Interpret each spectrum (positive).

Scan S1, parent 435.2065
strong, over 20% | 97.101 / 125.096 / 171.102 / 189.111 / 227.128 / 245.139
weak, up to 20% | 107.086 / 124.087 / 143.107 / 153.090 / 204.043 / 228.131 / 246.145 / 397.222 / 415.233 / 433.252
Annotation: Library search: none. No confident formula. Fragments with one fitting formula: 143.107 C8H15O2+, 107.086 C8H11+, 97.101 C7H13+. RT = 326 s

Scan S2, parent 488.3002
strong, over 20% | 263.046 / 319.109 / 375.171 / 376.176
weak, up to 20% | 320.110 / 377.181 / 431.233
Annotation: Likely formula C29H43O4P ([M+H]+, ion C29H44O4P+). The selected precursor is its M+1 isotope peak. (p = 0.73). RT = 493 s

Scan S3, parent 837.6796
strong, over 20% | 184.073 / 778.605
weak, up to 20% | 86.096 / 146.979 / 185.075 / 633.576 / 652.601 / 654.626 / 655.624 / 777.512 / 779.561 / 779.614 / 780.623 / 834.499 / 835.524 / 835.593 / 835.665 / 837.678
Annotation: Best ion formula, uncertain: C47H95N2NaO6P+. (p = 0.74). RT = 559 s.
Fragment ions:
- m/z 837.678 precursor
- m/z 780.623 C44H88NNaO6P+ loss of C3H7N
- m/z 778.605 C44H86NNaO6P+ loss of C3H9N
- m/z 86.096 C5H12N+

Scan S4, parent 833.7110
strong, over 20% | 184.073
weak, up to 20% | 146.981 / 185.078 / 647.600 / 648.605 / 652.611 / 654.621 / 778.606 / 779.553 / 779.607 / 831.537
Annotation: Best ion formula, uncertain: C47H98N2O7P+. (p = 0.81). RT = 560 s.
Fragment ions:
- m/z 654.621 C44H80NO2+ loss of C3H18NO5P
- m/z 648.605 C38H83NO4P+ loss of C9H15NO3
- m/z 184.073 C5H15NO4P+

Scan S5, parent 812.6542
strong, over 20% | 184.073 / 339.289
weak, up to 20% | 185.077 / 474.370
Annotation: Likely formula C47H90NO7P ([M+H]+, ion C47H91NO7P+). Class: Glycerophospholipids. (p = 0.74). RT = 621 s.
Fragment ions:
- m/z 474.370 C26H53NO4P+
- m/z 339.289 C21H39O3+
- m/z 184.073 C5H15NO4P+

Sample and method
Organism or sample type: Homo sapiens
MS platform: maXis
Preparation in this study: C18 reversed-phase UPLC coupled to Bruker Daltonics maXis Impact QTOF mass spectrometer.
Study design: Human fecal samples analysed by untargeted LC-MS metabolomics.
This injection: material: feces; method: C18 reversed-phase UPLC, Bruker maXis Impact QTOF
Project: ONR - Human- QTOF
Accession: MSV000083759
